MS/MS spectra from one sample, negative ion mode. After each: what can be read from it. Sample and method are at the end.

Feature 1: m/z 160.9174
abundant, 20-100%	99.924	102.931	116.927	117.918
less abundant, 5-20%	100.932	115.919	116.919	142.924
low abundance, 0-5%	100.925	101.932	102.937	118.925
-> Reads as inorganic or metal-containing ion. Estimated probability 0.80. The spectrum may be mixed. Retention 40.5 min. Collision energy 21.5.

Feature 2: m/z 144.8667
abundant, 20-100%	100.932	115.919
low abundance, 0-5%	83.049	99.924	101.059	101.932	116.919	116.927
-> Reads as inorganic or metal-containing ion. Estimated probability 0.80. The spectrum may be mixed. Retention 40.5 min. Collision energy 21.5.

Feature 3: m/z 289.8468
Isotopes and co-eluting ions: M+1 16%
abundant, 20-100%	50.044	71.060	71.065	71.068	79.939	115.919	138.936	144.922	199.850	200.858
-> Reads as inorganic or metal-containing ion. This scan alone may not settle the call. Estimated probability 0.78. Retention 40.5 min. Collision energy 21.5.

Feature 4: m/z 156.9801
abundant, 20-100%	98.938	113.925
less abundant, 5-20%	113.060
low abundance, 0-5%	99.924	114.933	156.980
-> Reads as inorganic or metal-containing ion. Estimated probability 0.80. Retention 40.5 min. Collision energy 21.5.

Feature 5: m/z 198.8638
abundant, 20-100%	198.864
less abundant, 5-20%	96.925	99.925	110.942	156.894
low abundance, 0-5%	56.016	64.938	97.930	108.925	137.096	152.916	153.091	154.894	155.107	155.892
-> Reads as inorganic or metal-containing ion. Estimated probability 0.80. Retention 40.5 min. Collision energy 21.5.

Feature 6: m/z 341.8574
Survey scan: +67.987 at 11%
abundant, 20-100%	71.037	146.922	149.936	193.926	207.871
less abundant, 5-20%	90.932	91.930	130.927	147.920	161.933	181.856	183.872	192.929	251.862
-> Reads as inorganic or metal-containing ion. Estimated probability 0.80. Retention 40.5 min. Collision energy 21.5.

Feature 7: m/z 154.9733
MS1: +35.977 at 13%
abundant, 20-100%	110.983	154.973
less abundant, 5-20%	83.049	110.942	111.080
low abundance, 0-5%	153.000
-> Reads as inorganic or metal-containing ion. Estimated probability 0.80. Retention 40.5 min. Collision energy 21.5.

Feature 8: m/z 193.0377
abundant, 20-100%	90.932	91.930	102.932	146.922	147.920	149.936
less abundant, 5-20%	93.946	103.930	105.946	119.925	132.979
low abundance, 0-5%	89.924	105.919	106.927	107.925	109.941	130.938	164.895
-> Reads as inorganic or metal-containing ion. Estimated probability 0.80. The spectrum may be mixed. Retention 40.5 min. Collision energy 21.5.

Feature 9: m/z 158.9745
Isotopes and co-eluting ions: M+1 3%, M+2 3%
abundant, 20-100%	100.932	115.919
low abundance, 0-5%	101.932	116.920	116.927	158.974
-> Reads as inorganic or metal-containing ion. Estimated probability 0.80. Retention 40.5 min. Collision energy 21.5.

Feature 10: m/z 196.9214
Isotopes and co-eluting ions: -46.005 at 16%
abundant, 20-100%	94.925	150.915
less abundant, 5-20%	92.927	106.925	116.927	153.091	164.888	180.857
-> Reads as inorganic or metal-containing ion. Estimated probability 0.80. Retention 40.5 min. Collision energy 21.5.

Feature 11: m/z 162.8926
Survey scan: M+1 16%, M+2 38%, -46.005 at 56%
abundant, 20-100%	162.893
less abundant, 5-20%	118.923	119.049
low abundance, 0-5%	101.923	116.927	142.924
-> Reads as inorganic or metal-containing ion. Estimated probability 0.80. Retention 40.5 min. Collision energy 21.5.

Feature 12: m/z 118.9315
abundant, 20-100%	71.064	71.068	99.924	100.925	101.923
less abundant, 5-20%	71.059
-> Reads as inorganic or metal-containing ion. Estimated probability 0.80. The spectrum may be mixed. Retention 40.5 min. Collision energy 21.5.

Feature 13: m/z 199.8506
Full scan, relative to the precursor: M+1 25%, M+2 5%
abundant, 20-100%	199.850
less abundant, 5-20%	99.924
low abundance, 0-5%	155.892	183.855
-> Reads as inorganic or metal-containing ion. This scan alone may not settle the call. Estimated probability 0.78. Retention 40.6 min. Collision energy 21.5.

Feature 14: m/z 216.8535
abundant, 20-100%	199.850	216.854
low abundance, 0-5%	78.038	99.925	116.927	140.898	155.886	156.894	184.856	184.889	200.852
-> Reads as inorganic or metal-containing ion. Estimated probability 0.80. Retention 40.6 min. Collision energy 21.5.

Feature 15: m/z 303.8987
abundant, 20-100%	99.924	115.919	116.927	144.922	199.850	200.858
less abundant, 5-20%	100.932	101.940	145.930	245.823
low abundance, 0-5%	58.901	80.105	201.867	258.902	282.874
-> Reads as inorganic or metal-containing ion. Estimated probability 0.80. Retention 40.6 min. Collision energy 21.5.

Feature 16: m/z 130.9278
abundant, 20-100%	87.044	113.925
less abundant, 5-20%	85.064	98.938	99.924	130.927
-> Reads as inorganic or metal-containing ion. Estimated probability 0.80. Retention 40.6 min. Collision energy 21.5.

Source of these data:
Organism or sample type: Solanum lycopersicum
Mass spectrometer: Thermo Q Exactive Plus Orbitrap
Run details: extract: isopropanol/chloroform/methanol lipid extraction; strain: Moneymaker; material: roots; treatment: control (no waterlogging); method: C30 reversed phase, negative mode; chromatography: Reversed phase; Thermo Accucore C30 (150 x 2.1mm,2.6um)
Dataset: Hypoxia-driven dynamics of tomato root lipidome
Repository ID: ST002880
